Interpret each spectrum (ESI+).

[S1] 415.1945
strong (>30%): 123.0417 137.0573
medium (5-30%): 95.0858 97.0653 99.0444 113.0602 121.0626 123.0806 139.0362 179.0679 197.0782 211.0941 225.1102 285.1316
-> Ion C18H32NaO9+, likely [M+Na]+ of C18H32O9; structure open. Another ion of the same compound would help confirm this. Elutes at 491 s.
Peaks:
95.0858 C7H11+
97.0653 C6H9O+
99.0444 C5H7O2+
113.0602 C6H9O2+
121.0626 C6H10NaO+
123.0417 C5H8NaO2+
137.0573 C6H10NaO2+
139.0362 C5H8NaO3+
179.0679 C8H12NaO3+
197.0782 C8H14NaO4+
211.0941 C9H16NaO4+
225.1102 C10H18NaO4+
285.1316 C12H22NaO6+

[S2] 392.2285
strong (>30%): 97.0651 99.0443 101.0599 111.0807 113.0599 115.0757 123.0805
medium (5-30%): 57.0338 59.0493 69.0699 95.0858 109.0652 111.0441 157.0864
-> Tentative composition C18H34NO8+. Elutes at 514 s.
Peaks:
57.0338 C3H5O+
59.0493 C3H7O+
69.0699 C5H9+
95.0858 C7H11+
97.0651 C6H9O+
99.0443 C5H7O2+
101.0599 C5H9O2+
109.0652 C7H9O+
111.0441 C6H7O2+
111.0807 C7H11O+
113.0599 C6H9O2+
115.0757 C6H11O2+
157.0864 C8H13O3+

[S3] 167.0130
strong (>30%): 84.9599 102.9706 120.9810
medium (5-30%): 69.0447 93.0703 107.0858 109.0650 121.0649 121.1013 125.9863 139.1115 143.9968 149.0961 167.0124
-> Reads as inorganic or metal-containing ion. Elutes at 486 s.

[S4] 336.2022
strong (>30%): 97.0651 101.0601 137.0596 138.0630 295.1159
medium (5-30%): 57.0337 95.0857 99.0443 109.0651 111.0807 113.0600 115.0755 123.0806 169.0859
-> Ion C15H30NO7+, likely [M+NH4]+ of C15H26O7; structure open. This scan alone may not settle the call. Elutes at 507 s.
Peaks:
57.0337 C3H5O+
95.0857 C7H11+
97.0651 C6H9O+
99.0443 C5H7O2+
101.0601 C5H9O2+
109.0651 C7H9O+
111.0807 C7H11O+
113.0600 C6H9O2+
115.0755 C6H11O2+
137.0596 C8H9O2+
169.0859 C9H13O3+

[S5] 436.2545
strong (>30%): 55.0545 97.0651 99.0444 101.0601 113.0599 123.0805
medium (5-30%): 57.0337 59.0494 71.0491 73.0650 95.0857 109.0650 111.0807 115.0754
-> Ion C20H38NO9+, likely [M+NH4]+ of C20H34O9; structure open. Elutes at 495 s.
Peaks:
55.0545 C4H7+
57.0337 C3H5O+
59.0494 C3H7O+
71.0491 C4H7O+
73.0650 C4H9O+
95.0857 C7H11+
97.0651 C6H9O+
99.0444 C5H7O2+
101.0601 C5H9O2+
109.0650 C7H9O+
111.0807 C7H11O+
113.0599 C6H9O2+
115.0754 C6H11O2+

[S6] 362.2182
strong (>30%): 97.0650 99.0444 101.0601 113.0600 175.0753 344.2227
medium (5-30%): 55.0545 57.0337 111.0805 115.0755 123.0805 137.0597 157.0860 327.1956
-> Tentative composition C17H32NO7+. Elutes at 484 s.
Candidates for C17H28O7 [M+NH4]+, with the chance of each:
0.20 Monic acid A, CC(=CC(=O)O)CC1OCC(CC2OC2C(C)C(C)O)C(O)C1O
0.10 CC(=CC(=O)O)C(O)C1OCC(CC=CC(C)C(C)O)C(O)C1O
0.05 CC=C(C(=O)O)C1OCC(CC2OC2C(C)C(C)O)C(O)C1(C)O
0.65 something else
Peaks:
55.0545 C4H7+
57.0337 C3H5O+
97.0650 C6H9O+
99.0444 C5H7O2+
101.0601 C5H9O2+
111.0805 C7H11O+
113.0600 C6H9O2+
115.0755 C6H11O2+
137.0597 C8H9O2+
157.0860 C8H13O3+
175.0753 C11H11O2+

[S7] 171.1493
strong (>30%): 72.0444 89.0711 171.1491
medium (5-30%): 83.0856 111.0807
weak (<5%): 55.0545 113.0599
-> Ion C9H19N2O+, likely [M+H]+ of C9H18N2O; structure open. Elutes at 513 s.
Candidates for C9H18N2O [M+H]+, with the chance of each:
0.28 3-Cyclohexyl-1,1-dimethylurea, CN(C)C(=O)NC1CCCCC1
0.72 something else
Peaks:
55.0545 C4H7+
72.0444 C3H6NO+ (C6H13N lost)
83.0856 C6H11+ (C3H8N2O lost)
89.0711 C3H9N2O+ (C6H10 lost)
111.0807 C7H11O+ (C2H8N2 lost)
171.1491 C9H19N2O+ precursor

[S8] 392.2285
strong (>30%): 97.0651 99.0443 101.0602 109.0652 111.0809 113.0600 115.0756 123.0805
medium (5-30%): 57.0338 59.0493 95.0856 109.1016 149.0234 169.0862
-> Tentative composition C18H34NO8+. Elutes at 488 s.
Peaks:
57.0338 C3H5O+
59.0493 C3H7O+
95.0856 C7H11+
97.0651 C6H9O+
99.0443 C5H7O2+
101.0602 C5H9O2+
109.0652 C7H9O+
109.1016 C8H13+
111.0809 C7H11O+
113.0600 C6H9O2+
115.0756 C6H11O2+
149.0234 C8H5O3+
169.0862 C9H13O3+

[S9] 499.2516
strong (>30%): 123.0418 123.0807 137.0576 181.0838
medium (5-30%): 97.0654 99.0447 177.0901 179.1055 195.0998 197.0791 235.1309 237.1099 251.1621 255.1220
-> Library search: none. No confident formula. Fragments with one fitting formula: 99.0447 C5H7O2+, 97.0654 C6H9O+. Elutes at 514 s.

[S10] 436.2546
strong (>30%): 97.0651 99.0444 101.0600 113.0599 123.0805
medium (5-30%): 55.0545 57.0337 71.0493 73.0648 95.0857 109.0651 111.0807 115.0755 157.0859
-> Ion C20H38NO9+, likely [M+NH4]+ of C20H34O9; structure open. Elutes at 512 s.
Peaks:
55.0545 C4H7+
57.0337 C3H5O+
71.0493 C4H7O+
73.0648 C4H9O+
95.0857 C7H11+
97.0651 C6H9O+
99.0444 C5H7O2+
101.0600 C5H9O2+
109.0651 C7H9O+
111.0807 C7H11O+
113.0599 C6H9O2+
115.0755 C6H11O2+
157.0859 C8H13O3+

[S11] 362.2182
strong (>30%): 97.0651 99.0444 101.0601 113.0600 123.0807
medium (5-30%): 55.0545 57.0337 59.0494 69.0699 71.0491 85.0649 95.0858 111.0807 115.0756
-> Ion C17H32NO7+, likely [M+NH4]+ of C17H28O7; structure open. Elutes at 491 s.
Peaks:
55.0545 C4H7+
57.0337 C3H5O+
59.0494 C3H7O+
69.0699 C5H9+
71.0491 C4H7O+
85.0649 C5H9O+
95.0858 C7H11+
97.0651 C6H9O+
99.0444 C5H7O2+
101.0601 C5H9O2+
111.0807 C7H11O+
113.0600 C6H9O2+
115.0756 C6H11O2+

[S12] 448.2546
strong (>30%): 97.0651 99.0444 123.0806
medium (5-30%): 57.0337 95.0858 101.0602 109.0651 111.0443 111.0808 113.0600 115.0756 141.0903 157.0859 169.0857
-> Tentative composition C21H38NO9+. Another ion of the same compound would help confirm this. Elutes at 490 s.
Peaks:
57.0337 C3H5O+
95.0858 C7H11+
97.0651 C6H9O+
99.0444 C5H7O2+
101.0602 C5H9O2+
109.0651 C7H9O+
111.0443 C6H7O2+
111.0808 C7H11O+
113.0600 C6H9O2+
115.0756 C6H11O2+
141.0903 C8H13O2+
157.0859 C8H13O3+
169.0857 C9H13O3+

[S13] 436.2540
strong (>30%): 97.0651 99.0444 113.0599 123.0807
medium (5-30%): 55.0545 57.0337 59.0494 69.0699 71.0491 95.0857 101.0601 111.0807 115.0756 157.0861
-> Ion C20H38NO9+, likely [M+NH4]+ of C20H34O9; structure open. Elutes at 505 s.
Peaks:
55.0545 C4H7+
57.0337 C3H5O+
59.0494 C3H7O+
69.0699 C5H9+
71.0491 C4H7O+
95.0857 C7H11+
97.0651 C6H9O+
99.0444 C5H7O2+
101.0601 C5H9O2+
111.0807 C7H11O+
113.0599 C6H9O2+
115.0756 C6H11O2+
157.0861 C8H13O3+

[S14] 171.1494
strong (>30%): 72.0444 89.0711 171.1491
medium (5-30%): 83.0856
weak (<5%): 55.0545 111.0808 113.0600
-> Ion C9H19N2O+, likely [M+H]+ of C9H18N2O; structure open. Elutes at 489 s.
Candidates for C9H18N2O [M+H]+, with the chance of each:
0.28 3-Cyclohexyl-1,1-dimethylurea, CN(C)C(=O)NC1CCCCC1
0.72 something else
Peaks:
55.0545 C4H7+
72.0444 C3H6NO+ (C6H13N lost)
83.0856 C6H11+ (C3H8N2O lost)
89.0711 C3H9N2O+ (C6H10 lost)
111.0808 C7H11O+ (C2H8N2 lost)
171.1491 C9H19N2O+ precursor

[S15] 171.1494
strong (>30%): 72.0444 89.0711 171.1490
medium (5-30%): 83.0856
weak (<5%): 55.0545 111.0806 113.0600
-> Ion C9H19N2O+, likely [M+H]+ of C9H18N2O; structure open. Elutes at 495 s.
Candidates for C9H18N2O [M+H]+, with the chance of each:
0.28 3-Cyclohexyl-1,1-dimethylurea, CN(C)C(=O)NC1CCCCC1
0.72 something else
Peaks:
55.0545 C4H7+
72.0444 C3H6NO+ (C6H13N lost)
83.0856 C6H11+ (C3H8N2O lost)
89.0711 C3H9N2O+ (C6H10 lost)
111.0806 C7H11O+ (C2H8N2 lost)
171.1490 C9H19N2O+ precursor

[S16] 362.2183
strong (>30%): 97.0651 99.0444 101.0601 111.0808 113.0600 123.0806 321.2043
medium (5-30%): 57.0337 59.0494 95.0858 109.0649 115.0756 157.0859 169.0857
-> Ion C17H32NO7+, likely [M+NH4]+ of C17H28O7; structure open. Elutes at 515 s.
Peaks:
57.0337 C3H5O+
59.0494 C3H7O+
95.0858 C7H11+
97.0651 C6H9O+
99.0444 C5H7O2+
101.0601 C5H9O2+
109.0649 C7H9O+
111.0808 C7H11O+
113.0600 C6H9O2+
115.0756 C6H11O2+
157.0859 C8H13O3+
169.0857 C9H13O3+

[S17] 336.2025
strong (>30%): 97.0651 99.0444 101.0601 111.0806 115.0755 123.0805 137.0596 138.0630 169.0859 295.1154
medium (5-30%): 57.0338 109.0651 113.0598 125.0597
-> Ion C15H30NO7+, likely [M+NH4]+ of C15H26O7; structure open. Elutes at 513 s.
Peaks:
57.0338 C3H5O+
97.0651 C6H9O+
99.0444 C5H7O2+
101.0601 C5H9O2+
109.0651 C7H9O+
111.0806 C7H11O+
113.0598 C6H9O2+
115.0755 C6H11O2+
125.0597 C7H9O2+
137.0596 C8H9O2+
169.0859 C9H13O3+

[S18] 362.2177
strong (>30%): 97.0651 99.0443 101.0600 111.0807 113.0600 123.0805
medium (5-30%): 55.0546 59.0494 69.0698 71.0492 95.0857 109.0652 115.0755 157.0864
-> Ion C17H32NO7+, likely [M+NH4]+ of C17H28O7; structure open. Elutes at 508 s.
Peaks:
55.0546 C4H7+
59.0494 C3H7O+
69.0698 C5H9+
71.0492 C4H7O+
95.0857 C7H11+
97.0651 C6H9O+
99.0443 C5H7O2+
101.0600 C5H9O2+
109.0652 C7H9O+
111.0807 C7H11O+
113.0600 C6H9O2+
115.0755 C6H11O2+
157.0864 C8H13O3+

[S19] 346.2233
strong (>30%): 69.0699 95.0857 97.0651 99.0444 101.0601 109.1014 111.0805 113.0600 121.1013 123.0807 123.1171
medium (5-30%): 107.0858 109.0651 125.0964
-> Ion C17H32NO6+, likely [M+NH4]+ of C17H28O6; structure open. Elutes at 515 s.
Peaks:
69.0699 C5H9+
95.0857 C7H11+
97.0651 C6H9O+
99.0444 C5H7O2+
101.0601 C5H9O2+
107.0858 C8H11+
109.0651 C7H9O+
109.1014 C8H13+
111.0805 C7H11O+
113.0600 C6H9O2+
123.1171 C9H15+
125.0964 C8H13O+

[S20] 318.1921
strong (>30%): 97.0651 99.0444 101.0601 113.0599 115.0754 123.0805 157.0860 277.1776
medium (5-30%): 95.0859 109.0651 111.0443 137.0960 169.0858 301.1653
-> Ion C15H28NO6+, likely [M+NH4]+ of C15H24O6; structure open. Elutes at 491 s.
Peaks:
95.0859 C7H11+
97.0651 C6H9O+
99.0444 C5H7O2+
101.0601 C5H9O2+
109.0651 C7H9O+
111.0443 C6H7O2+
113.0599 C6H9O2+
115.0754 C6H11O2+
157.0860 C8H13O3+
169.0858 C9H13O3+
301.1653 C15H25O6+ (NH3 lost)

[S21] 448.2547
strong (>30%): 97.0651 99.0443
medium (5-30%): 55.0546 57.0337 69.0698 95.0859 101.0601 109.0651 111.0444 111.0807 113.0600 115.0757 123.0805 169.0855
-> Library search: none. Ranked ion formulas (unconfirmed): C21H38NO9+ 0.86. Top candidate: [M+NH4]+ of C21H34O9. If C21H38NO9+: fragments: 169.0855 C9H13O3+, 115.0757 C6H11O2+, 113.0600 C6H9O2+, 111.0807 C7H11O+, 111.0444 C6H7O2+, 109.0651 C7H9O+, 101.0601 C5H9O2+, 99.0443 C5H7O2+, 97.0651 C6H9O+, 95.0859 C7H11+, 69.0698 C5H9+, 57.0337 C3H5O+, 55.0546 C4H7+. Elutes at 483 s.

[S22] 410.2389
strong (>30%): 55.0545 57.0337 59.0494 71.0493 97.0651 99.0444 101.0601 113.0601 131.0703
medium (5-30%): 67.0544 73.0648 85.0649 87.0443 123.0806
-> Ion C18H36NO9+, likely [M+NH4]+ of C18H32O9; structure open. Elutes at 493 s.
Peaks:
55.0545 C4H7+
57.0337 C3H5O+
59.0494 C3H7O+
67.0544 C5H7+
71.0493 C4H7O+
73.0648 C4H9O+
85.0649 C5H9O+
87.0443 C4H7O2+
97.0651 C6H9O+
99.0444 C5H7O2+
101.0601 C5H9O2+
113.0601 C6H9O2+
131.0703 C6H11O3+

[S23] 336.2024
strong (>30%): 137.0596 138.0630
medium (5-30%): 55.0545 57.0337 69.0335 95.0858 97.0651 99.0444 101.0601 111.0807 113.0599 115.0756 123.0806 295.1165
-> Ion C15H30NO7+, likely [M+NH4]+ of C15H26O7; structure open. This scan alone may not settle the call. Elutes at 501 s.
Peaks:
55.0545 C4H7+
57.0337 C3H5O+
69.0335 C4H5O+
95.0858 C7H11+
97.0651 C6H9O+
99.0444 C5H7O2+
101.0601 C5H9O2+
111.0807 C7H11O+
113.0599 C6H9O2+
115.0756 C6H11O2+
137.0596 C8H9O2+

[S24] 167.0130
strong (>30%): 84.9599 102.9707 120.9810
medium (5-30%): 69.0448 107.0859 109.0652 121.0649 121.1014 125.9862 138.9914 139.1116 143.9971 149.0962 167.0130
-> Reads as inorganic or metal-containing ion. Elutes at 492 s.

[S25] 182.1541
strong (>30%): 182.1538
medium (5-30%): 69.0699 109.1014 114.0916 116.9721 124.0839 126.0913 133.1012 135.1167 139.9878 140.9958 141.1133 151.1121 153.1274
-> Ion C11H20NO+, likely [M+H]+ of C11H19NO; structure open. Elutes at 514 s.
Peaks:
69.0699 C5H9+
109.1014 C8H13+ (C3H7NO lost)
114.0916 C6H12NO+ (C5H8 lost)
126.0913 C7H12NO+ (C4H8 lost)
133.1012 C10H13+ (CH7NO lost)
135.1167 C10H15+ (CH5NO lost)
151.1121 C10H15O+ (CH5N lost)
153.1274 C10H17O+ (CH3N lost)
182.1538 C11H20NO+ precursor

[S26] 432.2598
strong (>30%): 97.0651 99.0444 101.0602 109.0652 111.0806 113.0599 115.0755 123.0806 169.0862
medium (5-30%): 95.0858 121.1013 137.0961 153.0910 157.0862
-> Ion C21H38NO8+, likely [M+NH4]+ of C21H34O8; structure open. Elutes at 490 s.
Peaks:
95.0858 C7H11+
97.0651 C6H9O+
99.0444 C5H7O2+
101.0602 C5H9O2+
109.0652 C7H9O+
111.0806 C7H11O+
113.0599 C6H9O2+
115.0755 C6H11O2+
153.0910 C9H13O2+
157.0862 C8H13O3+
169.0862 C9H13O3+

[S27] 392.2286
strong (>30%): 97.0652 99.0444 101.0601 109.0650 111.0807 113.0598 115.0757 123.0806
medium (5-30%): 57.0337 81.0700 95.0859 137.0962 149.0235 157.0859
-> Tentative composition C18H34NO8+. Elutes at 482 s.
Peaks:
57.0337 C3H5O+
81.0700 C6H9+
95.0859 C7H11+
97.0652 C6H9O+
99.0444 C5H7O2+
101.0601 C5H9O2+
109.0650 C7H9O+
111.0807 C7H11O+
113.0598 C6H9O2+
115.0757 C6H11O2+
149.0235 C8H5O3+
157.0859 C8H13O3+

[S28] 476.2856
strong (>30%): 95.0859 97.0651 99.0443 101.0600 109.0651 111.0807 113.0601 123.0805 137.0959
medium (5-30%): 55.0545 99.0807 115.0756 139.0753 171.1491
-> Tentative composition C23H42NO9+. Elutes at 507 s.
Peaks:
55.0545 C4H7+
95.0859 C7H11+
97.0651 C6H9O+
99.0443 C5H7O2+
99.0807 C6H11O+
101.0600 C5H9O2+
109.0651 C7H9O+
111.0807 C7H11O+
113.0601 C6H9O2+
115.0756 C6H11O2+
139.0753 C8H11O2+

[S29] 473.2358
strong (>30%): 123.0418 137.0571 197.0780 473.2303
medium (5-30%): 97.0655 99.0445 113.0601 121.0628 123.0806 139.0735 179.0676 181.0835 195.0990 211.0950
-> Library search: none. Ranked ion formulas (unconfirmed): C21H38NaO10+ 0.28. Fragments with one fitting formula: 113.0601 C6H9O2+, 99.0445 C5H7O2+, 97.0655 C6H9O+. Elutes at 484 s.

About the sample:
Instrument: Q Exactive
Run type: blank
Method: positive mode, Q Exactive, MS2 DDA
Project: DOM LCMS Interlab Ring Trial - Lab 2
